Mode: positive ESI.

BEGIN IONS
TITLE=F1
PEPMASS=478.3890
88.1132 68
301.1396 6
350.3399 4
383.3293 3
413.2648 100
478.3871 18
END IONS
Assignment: Tentative composition C29H52NO4+. This scan alone may not settle the call. Some main peaks are unassigned, so the spectrum may be mixed. Eluted at 4.3 min.

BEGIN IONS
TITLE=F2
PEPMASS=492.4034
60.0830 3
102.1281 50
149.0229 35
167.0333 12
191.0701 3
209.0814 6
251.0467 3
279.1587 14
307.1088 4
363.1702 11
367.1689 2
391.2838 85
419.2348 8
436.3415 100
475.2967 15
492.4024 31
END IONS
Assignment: Tentative composition C30H54NO4+. (p = 0.79). Eluted at 4.4 min.
Fragment ions: 102.1281: C6H16N+; 149.0229: C8H5O3+; 167.0333: C8H7O4+; 209.0814: C11H13O4+; 279.1587: C16H23O4+; 391.2838: C24H39O4+; 436.3415: C26H46NO4+ loss of C4H8; 492.4024: precursor

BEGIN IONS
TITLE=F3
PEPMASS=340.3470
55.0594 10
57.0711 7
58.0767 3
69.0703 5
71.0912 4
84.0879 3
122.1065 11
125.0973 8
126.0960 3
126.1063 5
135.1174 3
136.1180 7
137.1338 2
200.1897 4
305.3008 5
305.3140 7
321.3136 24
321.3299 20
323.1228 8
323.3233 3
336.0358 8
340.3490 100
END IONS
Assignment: Small ions: 137.1338 C10H17+, 135.1174 C10H15+, 125.0973 C8H13O+, 69.0703 C5H9+, 57.0711 C4H9+. No confident formula. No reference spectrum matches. Eluted at 4.6 min.

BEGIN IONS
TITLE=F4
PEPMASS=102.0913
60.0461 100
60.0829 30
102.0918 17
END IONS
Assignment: Tentative composition C5H12NO+. Some main peaks are unassigned, so the spectrum may be mixed. Eluted at 4.7 min.

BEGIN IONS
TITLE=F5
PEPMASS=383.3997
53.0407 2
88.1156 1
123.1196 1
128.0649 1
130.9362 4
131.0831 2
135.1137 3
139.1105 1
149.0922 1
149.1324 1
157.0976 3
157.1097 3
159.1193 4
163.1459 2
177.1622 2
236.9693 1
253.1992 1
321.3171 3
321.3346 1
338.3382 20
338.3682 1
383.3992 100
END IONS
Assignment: Tentative composition C24H51N2O+. This scan alone may not settle the call. Eluted at 4.7 min.

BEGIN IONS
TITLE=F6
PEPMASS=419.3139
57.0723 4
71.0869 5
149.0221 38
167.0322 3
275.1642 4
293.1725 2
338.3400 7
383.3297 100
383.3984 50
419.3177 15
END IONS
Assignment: The ion is C26H43O4+. This scan alone may not settle the call. Some main peaks are unassigned, so the spectrum may be mixed. Eluted at 4.7 min.

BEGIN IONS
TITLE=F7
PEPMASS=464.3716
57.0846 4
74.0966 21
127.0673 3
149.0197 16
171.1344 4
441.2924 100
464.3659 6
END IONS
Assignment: Tentative composition C28H50NO4+. This scan alone may not settle the call. Some main peaks are unassigned, so the spectrum may be mixed. Eluted at 4.8 min.

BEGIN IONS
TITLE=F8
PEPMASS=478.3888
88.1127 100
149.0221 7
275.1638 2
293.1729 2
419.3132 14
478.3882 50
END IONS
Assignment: Tentative composition C29H52NO4+. (p = 0.52). Eluted at 4.9 min.
Fragment ions: 88.1127: C5H14N+; 149.0221: C8H5O3+; 419.3132: C26H43O4+ loss of C3H9N; 478.3882: precursor

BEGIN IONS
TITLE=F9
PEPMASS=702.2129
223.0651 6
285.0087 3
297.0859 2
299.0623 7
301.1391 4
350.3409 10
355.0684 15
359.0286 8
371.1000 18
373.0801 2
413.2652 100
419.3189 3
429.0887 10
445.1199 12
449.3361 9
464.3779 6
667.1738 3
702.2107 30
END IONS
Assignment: Reads as siloxane background ion. This scan alone may not settle the call. (p = 0.93). Eluted at 5.0 min.

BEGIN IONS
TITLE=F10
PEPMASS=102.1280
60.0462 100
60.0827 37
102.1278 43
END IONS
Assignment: Tentative composition C6H16N+. Some main peaks are unassigned, so the spectrum may be mixed. Eluted at 5.0 min.

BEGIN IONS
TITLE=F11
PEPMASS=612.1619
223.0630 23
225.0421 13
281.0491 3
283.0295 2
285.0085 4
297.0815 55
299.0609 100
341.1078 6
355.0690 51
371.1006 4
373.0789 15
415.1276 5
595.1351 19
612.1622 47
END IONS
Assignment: Reads as siloxane background ion. (p = 0.95). Eluted at 5.3 min.

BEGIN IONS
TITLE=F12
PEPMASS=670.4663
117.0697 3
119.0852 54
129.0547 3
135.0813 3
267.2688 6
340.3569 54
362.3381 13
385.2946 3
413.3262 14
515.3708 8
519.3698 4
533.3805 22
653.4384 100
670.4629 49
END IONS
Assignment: Tentative composition C40H64NO7+. (p = 0.87). Eluted at 5.5 min.
Fragment ions: 119.0852: C9H11+; 267.2688: C18H35O+; 340.3569: C22H46NO+; 413.3262: C24H45O5+; 515.3708: C32H51O5+; 533.3805: C32H53O6+; 653.4384: C40H61O7+ loss of NH3; 670.4629: precursor

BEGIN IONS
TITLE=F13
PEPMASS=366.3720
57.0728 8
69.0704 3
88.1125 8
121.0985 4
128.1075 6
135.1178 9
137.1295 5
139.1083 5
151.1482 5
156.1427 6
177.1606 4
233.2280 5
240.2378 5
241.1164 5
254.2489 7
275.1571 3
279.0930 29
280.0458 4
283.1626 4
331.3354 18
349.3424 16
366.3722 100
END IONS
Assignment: The ion is C24H48NO+. This scan alone may not settle the call. Eluted at 5.5 min.

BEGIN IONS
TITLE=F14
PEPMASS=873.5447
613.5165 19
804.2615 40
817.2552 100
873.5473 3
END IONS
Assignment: Tentative composition C46H82O13P+. This scan alone may not settle the call. Some main peaks are unassigned, so the spectrum may be mixed. Eluted at 5.5 min.

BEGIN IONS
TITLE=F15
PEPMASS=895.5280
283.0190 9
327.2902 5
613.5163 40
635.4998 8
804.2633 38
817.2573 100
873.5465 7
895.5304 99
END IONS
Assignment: Tentative composition C46H81NaO13P+. Eluted at 5.6 min.

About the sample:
Sample metadata: run type: pooled QC
Title: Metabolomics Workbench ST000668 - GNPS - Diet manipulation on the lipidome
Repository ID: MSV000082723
